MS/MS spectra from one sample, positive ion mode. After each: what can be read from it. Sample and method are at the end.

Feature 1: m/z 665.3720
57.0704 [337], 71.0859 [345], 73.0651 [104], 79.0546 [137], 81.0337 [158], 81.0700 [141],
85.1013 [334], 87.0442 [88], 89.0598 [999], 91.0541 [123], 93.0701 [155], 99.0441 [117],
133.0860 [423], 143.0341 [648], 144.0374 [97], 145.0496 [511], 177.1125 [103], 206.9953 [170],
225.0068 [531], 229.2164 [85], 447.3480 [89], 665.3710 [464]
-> Ion C30H58NaO14+, likely [M+Na]+ of C30H58O14; structure open. This scan alone may not settle the call. Estimated probability 0.91. Retention 5.3 min.
Candidates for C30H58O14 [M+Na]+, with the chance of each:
CCCCCCCC(=O)OCCOCCOCCOCCOCCOCCOCCOCCOCCOCCOCC(=O)O 0.28
CCCCC(CC)C(=O)OCCOCCOCCOCCOCCOCCOCCOCCOCCOCCOCC(=O)O 0.09
something else 0.63

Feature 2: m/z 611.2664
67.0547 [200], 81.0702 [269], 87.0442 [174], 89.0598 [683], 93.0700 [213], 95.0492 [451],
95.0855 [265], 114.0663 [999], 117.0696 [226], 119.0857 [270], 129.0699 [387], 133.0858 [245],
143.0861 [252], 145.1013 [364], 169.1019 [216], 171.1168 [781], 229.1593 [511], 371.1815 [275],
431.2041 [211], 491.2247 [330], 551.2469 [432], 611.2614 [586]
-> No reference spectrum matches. No confident formula. Precursor loses C2H4O2 to 551.2469, C6H12O6 to 431.2041. By mass alone: 171.1168 C13H15+, 114.0663 C4H8N3O+, 89.0598 C4H9O2+. Retention 5.3 min.

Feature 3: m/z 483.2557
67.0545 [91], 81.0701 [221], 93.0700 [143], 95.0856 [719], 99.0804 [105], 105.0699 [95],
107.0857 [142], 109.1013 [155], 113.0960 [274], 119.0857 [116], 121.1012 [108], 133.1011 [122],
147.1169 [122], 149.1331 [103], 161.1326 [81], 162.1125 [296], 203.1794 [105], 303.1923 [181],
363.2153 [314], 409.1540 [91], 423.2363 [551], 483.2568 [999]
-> Fragment formulas: 303.1923 C17H28NaO3+, 113.0960 C7H13O+, 95.0856 C7H11+, 81.0701 C6H9+. Best ion formula, uncertain: C23H40NaO9+. Estimated probability 0.59. Retention 5.3 min.

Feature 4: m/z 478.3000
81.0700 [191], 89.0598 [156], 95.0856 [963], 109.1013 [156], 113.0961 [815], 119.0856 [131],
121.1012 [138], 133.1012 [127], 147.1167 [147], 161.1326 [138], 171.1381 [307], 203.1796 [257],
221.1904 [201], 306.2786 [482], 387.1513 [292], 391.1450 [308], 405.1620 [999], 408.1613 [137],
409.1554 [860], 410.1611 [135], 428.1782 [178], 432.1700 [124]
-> Composition C23H44NO9+; not identified further. This scan alone may not settle the call. Estimated probability 0.90. Retention 5.3 min.

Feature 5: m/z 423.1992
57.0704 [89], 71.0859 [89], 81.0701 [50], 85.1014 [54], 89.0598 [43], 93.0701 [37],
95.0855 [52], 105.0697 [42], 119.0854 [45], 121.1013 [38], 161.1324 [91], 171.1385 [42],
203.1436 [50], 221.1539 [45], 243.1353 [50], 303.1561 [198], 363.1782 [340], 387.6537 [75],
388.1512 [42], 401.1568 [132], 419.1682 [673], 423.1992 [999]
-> Main product ions: 363.1782 C18H28NaO6+, 303.1561 C16H24NaO4+, 161.1324 C12H17+, 85.1014 C6H13+, 71.0859 C5H11+, 57.0704 C4H9+. Ion C20H32NaO8+, likely [M+Na]+ of C20H32O8; structure open. Retention 5.4 min.

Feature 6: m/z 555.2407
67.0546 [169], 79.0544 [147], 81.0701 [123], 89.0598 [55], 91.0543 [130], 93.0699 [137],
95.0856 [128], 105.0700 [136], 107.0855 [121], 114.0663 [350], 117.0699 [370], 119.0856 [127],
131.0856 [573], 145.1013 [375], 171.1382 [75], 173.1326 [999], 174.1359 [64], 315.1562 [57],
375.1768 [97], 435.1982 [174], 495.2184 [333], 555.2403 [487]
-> Ion C25H40NaO12+, likely [M+Na]+ of C25H40O12; structure open. This ion alone may not settle the call. Estimated probability 0.73. Retention 5.4 min.

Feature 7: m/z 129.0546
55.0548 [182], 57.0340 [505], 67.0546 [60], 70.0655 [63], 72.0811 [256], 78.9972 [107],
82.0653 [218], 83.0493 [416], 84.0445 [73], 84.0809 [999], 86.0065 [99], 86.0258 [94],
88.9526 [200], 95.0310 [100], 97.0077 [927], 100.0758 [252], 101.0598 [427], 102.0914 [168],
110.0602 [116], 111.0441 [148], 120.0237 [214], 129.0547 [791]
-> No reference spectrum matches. No confident formula. Precursor loses H2O to 111.0441, CO to 101.0598, CH2O2 to 83.0493, C2H2O3 to 55.0548. By mass alone: 101.0598 C5H9O2+, 83.0493 C5H7O+, 57.0340 C3H5O+. Retention 5.4 min.

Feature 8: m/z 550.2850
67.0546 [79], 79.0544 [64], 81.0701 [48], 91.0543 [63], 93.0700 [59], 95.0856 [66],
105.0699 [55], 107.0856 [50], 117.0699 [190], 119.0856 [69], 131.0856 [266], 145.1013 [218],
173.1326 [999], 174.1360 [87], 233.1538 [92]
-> Ion C25H44NO12+, likely [M+NH4]+ of C25H40O12; structure open. Estimated probability 0.79. Retention 5.4 min.

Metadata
Organism: Homo sapiens
Mass spectrometer: Q Exactive
Study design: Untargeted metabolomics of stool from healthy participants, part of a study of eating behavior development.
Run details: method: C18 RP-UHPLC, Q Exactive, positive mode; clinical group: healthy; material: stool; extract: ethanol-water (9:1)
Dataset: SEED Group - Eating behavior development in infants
